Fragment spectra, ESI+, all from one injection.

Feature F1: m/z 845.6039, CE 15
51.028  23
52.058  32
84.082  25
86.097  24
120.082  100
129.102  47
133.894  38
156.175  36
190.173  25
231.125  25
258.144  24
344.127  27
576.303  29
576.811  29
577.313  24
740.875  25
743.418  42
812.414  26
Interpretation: Unassigned. The spectrum may be mixed. RT 6.5 min.

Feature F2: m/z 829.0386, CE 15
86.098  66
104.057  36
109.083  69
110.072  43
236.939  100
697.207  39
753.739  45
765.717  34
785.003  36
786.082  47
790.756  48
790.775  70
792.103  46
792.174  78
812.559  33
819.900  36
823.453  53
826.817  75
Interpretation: Unknown. The spectrum may be mixed. RT 6.5 min.

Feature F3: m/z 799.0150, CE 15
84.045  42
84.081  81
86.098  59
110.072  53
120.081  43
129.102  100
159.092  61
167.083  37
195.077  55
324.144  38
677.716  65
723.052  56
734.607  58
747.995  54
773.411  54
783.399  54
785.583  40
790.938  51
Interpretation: No confident match or formula. The spectrum may be mixed. RT 6.6 min.

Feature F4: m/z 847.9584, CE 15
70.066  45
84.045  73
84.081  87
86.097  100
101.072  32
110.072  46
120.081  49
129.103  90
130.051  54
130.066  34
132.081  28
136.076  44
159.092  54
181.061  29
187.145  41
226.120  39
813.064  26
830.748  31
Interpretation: Unknown. The spectrum may be mixed. RT 6.7 min.

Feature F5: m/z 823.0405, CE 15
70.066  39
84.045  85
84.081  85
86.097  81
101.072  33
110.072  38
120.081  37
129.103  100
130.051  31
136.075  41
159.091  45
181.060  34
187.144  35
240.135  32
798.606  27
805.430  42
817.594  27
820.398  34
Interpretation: No confident match or formula. The spectrum may be mixed. RT 6.7 min.

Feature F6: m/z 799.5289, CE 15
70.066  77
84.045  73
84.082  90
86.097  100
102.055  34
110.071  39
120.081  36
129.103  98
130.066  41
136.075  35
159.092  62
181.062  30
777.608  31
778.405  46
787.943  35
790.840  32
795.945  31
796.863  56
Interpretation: Unknown. The spectrum may be mixed. RT 6.7 min.

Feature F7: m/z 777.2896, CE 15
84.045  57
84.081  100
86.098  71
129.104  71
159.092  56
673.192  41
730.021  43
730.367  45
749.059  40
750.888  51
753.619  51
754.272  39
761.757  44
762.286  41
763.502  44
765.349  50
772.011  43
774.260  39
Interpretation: Not annotated. The spectrum may be mixed. RT 6.7 min.

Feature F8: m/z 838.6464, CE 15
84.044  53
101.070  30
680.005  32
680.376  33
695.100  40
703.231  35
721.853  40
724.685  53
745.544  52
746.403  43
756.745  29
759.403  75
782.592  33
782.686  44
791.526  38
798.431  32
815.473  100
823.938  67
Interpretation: Precursor loses C4H8 to 782.592. The spectrum may be mixed. RT 6.9 min.

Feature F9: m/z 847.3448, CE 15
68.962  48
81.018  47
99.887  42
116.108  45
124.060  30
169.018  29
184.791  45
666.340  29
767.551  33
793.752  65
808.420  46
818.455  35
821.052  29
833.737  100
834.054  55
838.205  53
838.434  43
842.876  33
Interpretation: Unknown. The spectrum may be mixed. RT 6.9 min.

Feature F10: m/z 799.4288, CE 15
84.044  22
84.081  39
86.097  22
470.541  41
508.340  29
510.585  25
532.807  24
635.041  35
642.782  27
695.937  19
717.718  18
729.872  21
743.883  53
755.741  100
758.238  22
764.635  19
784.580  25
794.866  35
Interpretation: Unassigned. The spectrum may be mixed. RT 6.9 min.

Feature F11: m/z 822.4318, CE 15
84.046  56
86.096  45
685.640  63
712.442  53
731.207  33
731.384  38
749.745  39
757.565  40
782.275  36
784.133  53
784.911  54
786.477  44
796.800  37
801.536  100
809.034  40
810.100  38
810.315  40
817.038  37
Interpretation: Not annotated. The spectrum may be mixed. RT 7.0 min.

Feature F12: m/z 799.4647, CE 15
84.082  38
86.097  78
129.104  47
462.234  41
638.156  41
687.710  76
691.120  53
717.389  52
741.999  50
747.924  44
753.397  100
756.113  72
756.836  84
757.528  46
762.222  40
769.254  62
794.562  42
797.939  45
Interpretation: No confident match or formula. The spectrum may be mixed. RT 7.1 min.

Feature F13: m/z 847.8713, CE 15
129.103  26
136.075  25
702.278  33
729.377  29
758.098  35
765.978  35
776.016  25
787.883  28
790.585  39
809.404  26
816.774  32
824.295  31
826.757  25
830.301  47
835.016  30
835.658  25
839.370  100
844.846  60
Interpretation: Unknown. The spectrum may be mixed. RT 7.2 min.

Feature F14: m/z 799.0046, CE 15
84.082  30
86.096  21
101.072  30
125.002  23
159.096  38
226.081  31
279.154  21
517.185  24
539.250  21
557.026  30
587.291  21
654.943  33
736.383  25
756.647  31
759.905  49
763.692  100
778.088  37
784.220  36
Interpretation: No confident match or formula. The spectrum may be mixed. RT 7.2 min.

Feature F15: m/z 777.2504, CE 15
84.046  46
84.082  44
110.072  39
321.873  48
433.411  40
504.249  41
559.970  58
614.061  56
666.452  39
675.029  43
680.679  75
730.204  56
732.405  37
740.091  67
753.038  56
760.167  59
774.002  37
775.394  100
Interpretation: Not annotated. The spectrum may be mixed. RT 7.2 min.

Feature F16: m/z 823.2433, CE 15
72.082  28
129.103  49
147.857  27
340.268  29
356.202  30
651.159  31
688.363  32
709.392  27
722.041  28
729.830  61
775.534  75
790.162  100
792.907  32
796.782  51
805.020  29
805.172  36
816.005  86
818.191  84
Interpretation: No annotation. The spectrum may be mixed. RT 7.4 min.

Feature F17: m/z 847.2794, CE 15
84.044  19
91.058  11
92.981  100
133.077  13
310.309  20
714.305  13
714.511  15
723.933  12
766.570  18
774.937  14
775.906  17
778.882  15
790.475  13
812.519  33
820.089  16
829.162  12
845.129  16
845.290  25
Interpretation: Not annotated. The spectrum may be mixed. RT 7.6 min.

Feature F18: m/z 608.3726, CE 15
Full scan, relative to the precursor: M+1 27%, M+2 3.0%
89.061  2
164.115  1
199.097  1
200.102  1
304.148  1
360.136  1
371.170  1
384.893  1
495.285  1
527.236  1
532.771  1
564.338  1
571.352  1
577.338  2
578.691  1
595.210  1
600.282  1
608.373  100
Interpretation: Reads as multiply charged ion. Another ion of the same compound would help confirm this. Estimated probability 0.90. RT 8.0 min.

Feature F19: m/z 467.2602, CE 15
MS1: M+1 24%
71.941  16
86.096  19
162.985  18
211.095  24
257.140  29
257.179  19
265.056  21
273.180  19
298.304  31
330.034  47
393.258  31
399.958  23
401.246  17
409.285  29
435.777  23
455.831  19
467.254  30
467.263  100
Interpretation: Unknown. RT 8.2 min.

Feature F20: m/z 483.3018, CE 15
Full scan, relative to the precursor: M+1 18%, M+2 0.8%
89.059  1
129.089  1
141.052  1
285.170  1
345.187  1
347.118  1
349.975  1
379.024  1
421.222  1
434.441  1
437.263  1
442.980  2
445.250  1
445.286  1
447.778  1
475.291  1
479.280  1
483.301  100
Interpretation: Precursor loses C2H6O to 437.263. RT 8.3 min.

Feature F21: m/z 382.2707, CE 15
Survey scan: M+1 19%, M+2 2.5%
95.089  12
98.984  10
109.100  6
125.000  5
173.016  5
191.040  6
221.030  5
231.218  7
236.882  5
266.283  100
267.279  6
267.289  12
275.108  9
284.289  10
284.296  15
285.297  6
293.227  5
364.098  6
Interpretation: The ion is C18H41NO5P+. RT 8.4 min.

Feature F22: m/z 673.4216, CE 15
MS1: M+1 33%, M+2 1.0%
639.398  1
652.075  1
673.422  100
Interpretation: Reads as multiply charged ion. Another ion of the same compound would help confirm this. Estimated probability 0.90. RT 8.4 min.

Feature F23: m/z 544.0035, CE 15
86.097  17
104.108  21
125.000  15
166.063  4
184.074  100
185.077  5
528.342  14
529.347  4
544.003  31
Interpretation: Unknown. The spectrum may be mixed. RT 8.8 min.

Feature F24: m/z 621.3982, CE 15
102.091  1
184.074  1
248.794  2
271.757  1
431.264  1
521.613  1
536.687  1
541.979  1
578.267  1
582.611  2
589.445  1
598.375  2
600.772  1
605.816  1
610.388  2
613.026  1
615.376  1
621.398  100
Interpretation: Reads as multiply charged ion. Another ion of the same compound would help confirm this. Estimated probability 0.90. The spectrum may be mixed. RT 9.0 min.

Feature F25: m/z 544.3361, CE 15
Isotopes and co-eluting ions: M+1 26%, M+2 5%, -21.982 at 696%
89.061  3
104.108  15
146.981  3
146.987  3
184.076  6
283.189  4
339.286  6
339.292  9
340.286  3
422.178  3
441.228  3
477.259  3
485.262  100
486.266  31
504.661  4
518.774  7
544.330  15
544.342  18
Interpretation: Likely formula C26H52NO7P ([M+Na]+, ion C26H52NNaO7P+). Likely class: Glycerophospholipids. Estimated probability 0.93. RT 9.1 min.
Peak assignments: 544.342: C26H52NNaO7P+ (precursor); 485.262: C23H43NaO7P+ (loss of C3H9N); 339.292: C21H39O3+; 339.286: C19H40NaO3+; 184.076: C12H10NO+; 104.108: C5H14NO+

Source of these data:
Instrument: Waters SYNAPT G2-S
